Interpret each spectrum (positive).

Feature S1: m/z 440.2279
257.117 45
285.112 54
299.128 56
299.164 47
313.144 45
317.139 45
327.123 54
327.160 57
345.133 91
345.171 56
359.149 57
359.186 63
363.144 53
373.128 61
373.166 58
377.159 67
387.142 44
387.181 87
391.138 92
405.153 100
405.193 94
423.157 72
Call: Main product ions: 387.181 C22H27O6+, 377.159 C20H25O7+, 373.166 C21H25O6+, 359.186 C21H27O5+, 345.133 C19H21O6+, 327.160 C20H23O4+. Ion C22H34NO8+, likely [M+NH4]+ of C22H30O8; structure open. Elutes at 382 s.

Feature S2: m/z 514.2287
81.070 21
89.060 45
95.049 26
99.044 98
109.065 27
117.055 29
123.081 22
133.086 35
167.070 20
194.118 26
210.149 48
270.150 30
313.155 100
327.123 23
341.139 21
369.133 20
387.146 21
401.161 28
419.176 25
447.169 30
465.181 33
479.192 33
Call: The ion is C24H36NO11+. A better scan would help confirm this. Elutes at 387 s.

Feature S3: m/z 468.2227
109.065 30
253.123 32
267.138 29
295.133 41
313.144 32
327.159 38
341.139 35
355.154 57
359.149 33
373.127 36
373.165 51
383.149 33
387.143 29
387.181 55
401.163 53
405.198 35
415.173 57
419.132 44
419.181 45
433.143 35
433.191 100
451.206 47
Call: Main product ions: 387.181 C22H27O6+, 355.154 C21H23O5+. Ion C23H34NO9+, likely [M+NH4]+ of C23H30O9; structure open. Elutes at 387 s.

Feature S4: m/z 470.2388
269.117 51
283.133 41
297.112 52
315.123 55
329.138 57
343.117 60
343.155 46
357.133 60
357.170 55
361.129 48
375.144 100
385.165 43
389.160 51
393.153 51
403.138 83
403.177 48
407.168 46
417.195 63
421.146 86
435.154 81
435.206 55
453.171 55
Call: Assigned ions: 389.160 C21H25O7+, 375.144 C20H23O7+, 357.170 C21H25O5+, 357.133 C20H21O6+. Ion C23H36NO9+, likely [M+NH4]+ of C23H32O9; structure open. Elutes at 391 s.

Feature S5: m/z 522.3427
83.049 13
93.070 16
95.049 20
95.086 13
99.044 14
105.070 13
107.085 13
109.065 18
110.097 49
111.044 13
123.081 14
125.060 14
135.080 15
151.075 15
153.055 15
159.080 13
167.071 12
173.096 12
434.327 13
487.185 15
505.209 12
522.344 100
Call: The ion is C29H48NO7+. A better scan would help confirm this. Elutes at 393 s.

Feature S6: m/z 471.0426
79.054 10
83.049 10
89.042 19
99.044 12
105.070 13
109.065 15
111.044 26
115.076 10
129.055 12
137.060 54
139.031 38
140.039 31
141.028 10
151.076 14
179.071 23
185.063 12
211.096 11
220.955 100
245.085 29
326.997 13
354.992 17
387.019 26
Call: By mass alone: 151.076 C9H11O2+, 137.060 C8H9O2+, 111.044 C6H7O2+, 109.065 C7H9O+, 105.070 C8H9+. Elutes at 394 s.

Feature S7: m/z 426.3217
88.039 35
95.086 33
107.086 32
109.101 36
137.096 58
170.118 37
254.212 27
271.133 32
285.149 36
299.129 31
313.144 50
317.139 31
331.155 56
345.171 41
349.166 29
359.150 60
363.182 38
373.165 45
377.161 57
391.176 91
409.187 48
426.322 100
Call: The ion is C24H44NO5+. A better scan would help confirm this. Some main peaks are unassigned, so the spectrum may be mixed. Elutes at 405 s.

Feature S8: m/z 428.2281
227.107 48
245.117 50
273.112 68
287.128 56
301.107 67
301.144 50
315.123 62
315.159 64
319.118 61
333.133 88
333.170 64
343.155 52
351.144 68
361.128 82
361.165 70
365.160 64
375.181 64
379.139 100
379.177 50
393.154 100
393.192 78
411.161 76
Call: Fragments: 393.192 C21H29O7+, 361.165 C20H25O6+, 333.133 C18H21O6+. Ion C21H34NO8+, likely [M+NH4]+ of C21H30O8; structure open. Elutes at 406 s.

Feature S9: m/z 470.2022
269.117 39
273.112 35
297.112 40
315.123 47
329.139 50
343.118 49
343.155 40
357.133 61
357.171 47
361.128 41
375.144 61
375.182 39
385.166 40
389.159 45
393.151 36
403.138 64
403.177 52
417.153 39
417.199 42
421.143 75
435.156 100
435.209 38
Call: Peaks explained: 403.138 C21H23O8+, 375.144 C20H23O7+, 357.133 C20H21O6+, 329.139 C19H21O5+. The ion is C22H32NO10+. Elutes at 408 s.

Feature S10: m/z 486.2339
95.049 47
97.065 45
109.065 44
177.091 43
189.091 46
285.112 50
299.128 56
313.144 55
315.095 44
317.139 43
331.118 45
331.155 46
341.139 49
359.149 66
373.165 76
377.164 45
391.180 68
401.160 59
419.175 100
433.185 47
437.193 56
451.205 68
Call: Main product ions: 401.160 C22H25O7+, 373.165 C21H25O6+, 359.149 C20H23O6+, 341.139 C20H21O5+, 189.091 C12H13O2+, 95.049 C6H7O+. Best ion formula, uncertain: C23H36NO10+. Elutes at 413 s.

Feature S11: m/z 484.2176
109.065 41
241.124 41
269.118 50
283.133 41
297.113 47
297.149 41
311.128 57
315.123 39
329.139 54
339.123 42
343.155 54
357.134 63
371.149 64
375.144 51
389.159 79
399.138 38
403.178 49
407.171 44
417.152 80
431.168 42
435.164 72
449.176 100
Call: Main product ions: 407.171 C21H27O8+, 389.159 C21H25O7+, 375.144 C20H23O7+, 371.149 C21H23O6+, 357.134 C20H21O6+, 343.155 C20H23O5+. Ion C23H34NO10+, likely [M+NH4]+ of C23H30O10; structure open. Elutes at 413 s.

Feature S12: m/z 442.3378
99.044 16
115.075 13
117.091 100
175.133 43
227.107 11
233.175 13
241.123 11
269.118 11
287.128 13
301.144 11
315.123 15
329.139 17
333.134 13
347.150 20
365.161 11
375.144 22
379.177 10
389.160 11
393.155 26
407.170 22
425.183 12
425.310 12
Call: Peaks explained: 175.133 C9H19O3+, 117.091 C6H13O2+, 99.044 C5H7O2+. Likely PPG (7), CC(O)COC(C)COC(C)COC(C)COC(C)COC(C)COC(C)CO or a close isomer (C21H44O8, [M+NH4]+). Some main peaks are unassigned, so the spectrum may be mixed. Elutes at 414 s.

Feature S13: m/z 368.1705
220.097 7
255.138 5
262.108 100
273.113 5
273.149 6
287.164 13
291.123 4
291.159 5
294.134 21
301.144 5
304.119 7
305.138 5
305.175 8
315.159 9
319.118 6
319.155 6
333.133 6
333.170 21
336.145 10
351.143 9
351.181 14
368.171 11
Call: Fragment formulas: 336.145 C17H22NO6+, 294.134 C15H20NO5+, 262.108 C14H16NO4+. Best ion formula, uncertain: C18H26NO7+. Elutes at 415 s.

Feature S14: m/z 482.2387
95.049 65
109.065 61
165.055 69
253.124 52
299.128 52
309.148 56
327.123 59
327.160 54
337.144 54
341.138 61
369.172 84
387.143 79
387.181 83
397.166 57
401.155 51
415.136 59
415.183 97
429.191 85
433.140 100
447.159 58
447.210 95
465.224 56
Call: Assigned ions: 429.191 C24H29O7+, 387.181 C22H27O6+, 165.055 C9H9O3+, 95.049 C6H7O+. Ion C24H36NO9+, likely [M+NH4]+ of C24H32O9; structure open. Elutes at 417 s.

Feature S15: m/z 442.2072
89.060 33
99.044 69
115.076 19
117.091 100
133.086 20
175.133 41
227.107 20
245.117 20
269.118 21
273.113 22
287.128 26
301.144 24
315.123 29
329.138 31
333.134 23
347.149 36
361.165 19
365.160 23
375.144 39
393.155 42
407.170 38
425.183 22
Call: Peaks explained: 393.155 C20H25O8+, 117.091 C6H13O2+, 99.044 C5H7O2+. Ion C21H32NO9+, likely [M+NH4]+ of C21H28O9; structure open. Elutes at 418 s.

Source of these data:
Source given for the study: Ocean Environmental Samples
Acquired on: Q Exactive
Method: Q Exactive
Dataset: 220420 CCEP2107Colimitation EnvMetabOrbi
